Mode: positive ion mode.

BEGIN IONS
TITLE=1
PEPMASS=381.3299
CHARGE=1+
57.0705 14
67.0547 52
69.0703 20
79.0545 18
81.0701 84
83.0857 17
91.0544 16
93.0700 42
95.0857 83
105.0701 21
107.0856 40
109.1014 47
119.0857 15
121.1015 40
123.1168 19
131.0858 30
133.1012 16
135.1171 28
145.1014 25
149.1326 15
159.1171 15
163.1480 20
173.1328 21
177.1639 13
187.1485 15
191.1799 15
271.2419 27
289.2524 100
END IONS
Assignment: By mass alone: 173.1328 C13H17+, 163.1480 C12H19+, 159.1171 C12H15+, 149.1326 C11H17+, 145.1014 C11H13+, 135.1171 C10H15+, 133.1012 C10H13+, 131.0858 C10H11+, 123.1168 C9H15+, 121.1015 C9H13+, 119.0857 C9H11+, 109.1014 C8H13+, 107.0856 C8H11+, 105.0701 C8H9+, 95.0857 C7H11+, 93.0700 C7H9+, 91.0544 C7H7+, 83.0857 C6H11+, 81.0701 C6H9+, 79.0545 C6H7+, 69.0703 C5H9+, 67.0547 C5H7+, 57.0705 C4H9+. Elutes at 7.6 min.

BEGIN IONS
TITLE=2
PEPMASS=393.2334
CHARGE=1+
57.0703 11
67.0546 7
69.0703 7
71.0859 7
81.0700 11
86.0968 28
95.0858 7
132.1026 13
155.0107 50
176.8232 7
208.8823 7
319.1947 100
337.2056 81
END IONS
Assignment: By mass alone: 132.1026 C6H14NO2+, 95.0858 C7H11+, 86.0968 C5H12N+, 81.0700 C6H9+, 71.0859 C5H11+, 69.0703 C5H9+, 67.0546 C5H7+, 57.0703 C4H9+. Elutes at 7.5 min.

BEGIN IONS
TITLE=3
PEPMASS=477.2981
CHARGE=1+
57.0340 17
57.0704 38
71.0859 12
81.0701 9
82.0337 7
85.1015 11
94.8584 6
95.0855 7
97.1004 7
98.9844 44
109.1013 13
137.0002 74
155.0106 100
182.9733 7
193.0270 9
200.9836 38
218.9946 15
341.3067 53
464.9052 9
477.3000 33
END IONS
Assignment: Ion formula probably C24H46O7P+. This ion alone may not settle the call. Elutes at 7.5 min.
Annotated peaks: 477.3000 precursor; 341.3067 C21H41O3+; 193.0270 C6H10O5P+; 155.0106 C3H8O5P+; 137.0002 C3H6O4P+; 109.1013 C8H13+; 98.9844 H4O4P+; 97.1004 C7H13+; 95.0855 C7H11+; 85.1015 C6H13+; 81.0701 C6H9+; 71.0859 C5H11+; 57.0704 C4H9+; 57.0340 C3H5O+

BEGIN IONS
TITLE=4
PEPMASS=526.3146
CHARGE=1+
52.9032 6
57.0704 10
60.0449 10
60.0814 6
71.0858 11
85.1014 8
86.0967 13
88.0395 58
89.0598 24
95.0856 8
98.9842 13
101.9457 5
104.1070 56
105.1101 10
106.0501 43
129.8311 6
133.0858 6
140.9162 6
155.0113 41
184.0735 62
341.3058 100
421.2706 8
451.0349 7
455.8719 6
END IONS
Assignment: A weak lead: LPS 18:0, C24H48NO9P, [M+H]+. Elutes at 7.5 min.
Annotated peaks: 421.2706 C21H42O6P+; 341.3058 C21H41O3+; 184.0735 C5H15NO4P+; 155.0113 C3H8O5P+; 133.0858 C6H13O3+; 106.0501 C3H8NO3+; 104.1070 C5H14NO+; 98.9842 H4O4P+; 95.0856 C7H11+; 89.0598 C4H9O2+; 88.0395 C3H6NO2+; 86.0967 C5H12N+; 85.1014 C6H13+; 71.0858 C5H11+; 60.0814 C3H10N+; 60.0449 C2H6NO+; 57.0704 C4H9+

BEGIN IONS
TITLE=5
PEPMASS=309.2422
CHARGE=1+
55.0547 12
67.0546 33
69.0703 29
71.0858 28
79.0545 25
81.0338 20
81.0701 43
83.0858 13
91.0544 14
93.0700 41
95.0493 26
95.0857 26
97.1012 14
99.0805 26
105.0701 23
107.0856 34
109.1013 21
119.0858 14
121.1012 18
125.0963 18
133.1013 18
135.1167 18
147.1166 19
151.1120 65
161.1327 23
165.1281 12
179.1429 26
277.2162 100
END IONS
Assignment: Likely the lipid FA 18:3;O methyl ester (C19H32O3, [M+H]+). Elutes at 7.5 min.
Annotated peaks: 277.2162 C18H29O2+; 179.1429 C12H19O+; 165.1281 C11H17O+; 161.1327 C12H17+; 151.1120 C10H15O+; 147.1166 C11H15+; 135.1167 C10H15+; 133.1013 C10H13+; 125.0963 C8H13O+; 121.1012 C9H13+; 119.0858 C9H11+; 109.1013 C8H13+; 107.0856 C8H11+; 105.0701 C8H9+; 99.0805 C6H11O+; 97.1012 C7H13+; 95.0857 C7H11+; 95.0493 C6H7O+; 93.0700 C7H9+; 91.0544 C7H7+; 83.0858 C6H11+; 81.0701 C6H9+; 81.0338 C5H5O+; 79.0545 C6H7+; 71.0858 C5H11+; 69.0703 C5H9+; 67.0546 C5H7+; 55.0547 C4H7+

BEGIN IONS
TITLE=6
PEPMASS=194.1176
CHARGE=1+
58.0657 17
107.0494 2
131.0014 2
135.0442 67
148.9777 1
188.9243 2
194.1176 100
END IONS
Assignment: Tentatively (4-carboxyphenyl)methyl-trimethylazanium, C[N+](C)(C)Cc1ccc(C(=O)O)cc1 (C11H16NO2, [M]+). Elutes at 7.6 min.
Annotated peaks: 194.1176 precursor; 135.0442 C8H7O2+; 58.0657 C3H8N+
Ranked candidates for C11H16NO2 [M]+: (4-carboxyphenyl)methyl-trimethylazanium, C[N+](C)(C)Cc1ccc(C(=O)O)cc1, p=0.58; (3-carboxyphenyl)methyl-trimethylazanium, C[N+](C)(C)Cc1cccc(C(=O)O)c1, p=0.06; other, p=0.36

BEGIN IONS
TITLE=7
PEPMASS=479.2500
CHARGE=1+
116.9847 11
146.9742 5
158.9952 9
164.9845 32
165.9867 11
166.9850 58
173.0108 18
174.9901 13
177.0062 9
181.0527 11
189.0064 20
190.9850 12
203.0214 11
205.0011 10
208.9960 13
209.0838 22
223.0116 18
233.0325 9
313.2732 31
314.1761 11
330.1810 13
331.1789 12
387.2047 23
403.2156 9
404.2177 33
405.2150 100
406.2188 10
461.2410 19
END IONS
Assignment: Losses from the precursor: H2O to 461.2410, C2H5NO2 to 404.2177. Elutes at 7.7 min.

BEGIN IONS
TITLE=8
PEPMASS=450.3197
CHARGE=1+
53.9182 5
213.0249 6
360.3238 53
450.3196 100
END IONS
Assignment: Ion formula probably C24H45NNaO5+. Elutes at 7.5 min.
Annotated peaks: 450.3196 precursor; 360.3238 C22H43NNaO+

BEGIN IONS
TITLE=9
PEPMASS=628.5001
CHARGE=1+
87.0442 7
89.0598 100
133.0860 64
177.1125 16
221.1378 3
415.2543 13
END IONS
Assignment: Tentatively CCCCCCCCCCCCCCOCCOCCOCCOCCOCCOCCOCCOCCOCCO or a related isomer (C32H66O10, [M+NH4]+). Elutes at 7.7 min.
Annotated peaks: 415.2543 C18H39O10+; 177.1125 C8H17O4+; 133.0860 C6H13O3+; 89.0598 C4H9O2+; 87.0442 C4H7O2+
Ranked candidates for C32H66O10 [M+NH4]+: CCCCCCCCCCCCCCOCCOCCOCCOCCOCCOCCOCCOCCOCCO, p=0.66; other, p=0.34

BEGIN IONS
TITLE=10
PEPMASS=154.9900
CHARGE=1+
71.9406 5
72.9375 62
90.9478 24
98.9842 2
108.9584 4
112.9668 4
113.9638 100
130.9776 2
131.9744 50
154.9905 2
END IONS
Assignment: Likely inorganic or metal-containing ion. Elutes at 7.7 min.

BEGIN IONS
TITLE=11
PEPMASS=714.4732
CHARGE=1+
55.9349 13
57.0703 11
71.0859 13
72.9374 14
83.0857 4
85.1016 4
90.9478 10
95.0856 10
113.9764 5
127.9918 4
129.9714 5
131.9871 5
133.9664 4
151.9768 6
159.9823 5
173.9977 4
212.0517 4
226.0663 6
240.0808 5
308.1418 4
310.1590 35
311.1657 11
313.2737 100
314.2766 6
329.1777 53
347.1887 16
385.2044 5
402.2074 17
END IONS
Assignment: By mass alone: 95.0856 C7H11+, 71.0859 C5H11+, 57.0703 C4H9+. Elutes at 7.7 min.

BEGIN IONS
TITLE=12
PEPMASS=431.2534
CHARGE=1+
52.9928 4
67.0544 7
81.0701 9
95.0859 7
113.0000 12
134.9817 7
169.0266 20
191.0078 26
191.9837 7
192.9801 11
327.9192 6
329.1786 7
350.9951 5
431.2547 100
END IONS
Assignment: Ion formula probably C20H41NaO6P+. Elutes at 7.7 min.
Annotated peaks: 431.2547 precursor; 191.0078 C4H9NaO5P+; 134.9817 CH5NaO4P+; 95.0859 C7H11+; 81.0701 C6H9+; 67.0544 C5H7+
Ranked candidates for C20H41O6P [M+Na]+: CCCCCCCCCCCCCCCC1OCC(COP(=O)(O)OC)O1 (in silico), p=0.17; other, p=0.83

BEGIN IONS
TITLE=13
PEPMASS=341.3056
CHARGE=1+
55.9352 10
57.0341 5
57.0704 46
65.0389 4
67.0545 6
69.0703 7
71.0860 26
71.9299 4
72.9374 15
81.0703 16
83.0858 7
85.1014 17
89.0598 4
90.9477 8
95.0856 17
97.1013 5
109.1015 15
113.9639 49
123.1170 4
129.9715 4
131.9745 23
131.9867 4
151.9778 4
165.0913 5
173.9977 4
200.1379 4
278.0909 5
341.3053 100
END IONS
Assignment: The ion is C21H41O3+. Class: Glycerolipids. Elutes at 7.5 min.
Annotated peaks: 341.3053 precursor; 123.1170 C9H15+; 109.1015 C8H13+; 97.1013 C7H13+; 95.0856 C7H11+; 85.1014 C6H13+; 83.0858 C6H11+; 81.0703 C6H9+; 71.0860 C5H11+; 69.0703 C5H9+; 67.0545 C5H7+; 65.0389 C5H5+; 57.0704 C4H9+; 57.0341 C3H5O+

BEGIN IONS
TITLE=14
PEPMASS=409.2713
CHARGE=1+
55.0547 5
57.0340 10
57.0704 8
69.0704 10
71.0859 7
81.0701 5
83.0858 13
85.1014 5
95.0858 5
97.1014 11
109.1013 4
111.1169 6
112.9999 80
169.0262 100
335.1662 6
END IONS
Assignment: C20H42O6P+; most likely C20H41O6P as [M+H]+. No structure assigned. Elutes at 7.6 min.
Annotated peaks: 169.0262 C4H10O5P+; 112.9999 CH6O4P+; 111.1169 C8H15+; 97.1014 C7H13+; 95.0858 C7H11+; 85.1014 C6H13+; 83.0858 C6H11+; 81.0701 C6H9+; 71.0859 C5H11+; 69.0704 C5H9+; 57.0704 C4H9+; 57.0340 C3H5O+; 55.0547 C4H7+
Ranked candidates for C20H41O6P [M+H]+: CCCCCCCCCCCCCCCC1OCC(COP(=O)(O)OC)O1 (in silico), p=0.19; other, p=0.81

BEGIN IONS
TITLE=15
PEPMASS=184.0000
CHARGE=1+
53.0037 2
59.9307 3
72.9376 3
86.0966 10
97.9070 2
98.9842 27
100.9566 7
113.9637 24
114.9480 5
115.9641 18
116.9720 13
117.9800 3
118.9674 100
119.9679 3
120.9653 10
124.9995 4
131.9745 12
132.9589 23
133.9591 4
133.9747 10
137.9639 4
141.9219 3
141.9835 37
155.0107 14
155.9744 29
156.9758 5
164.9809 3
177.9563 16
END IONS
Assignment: Likely inorganic or metal-containing ion. Elutes at 7.6 min.

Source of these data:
Organism: Mus musculus
Instrument: Q Exactive
Extract: methanol-water (1:1)
Method: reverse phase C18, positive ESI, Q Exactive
Data set: ABX 3D Mouse Plates 1-16
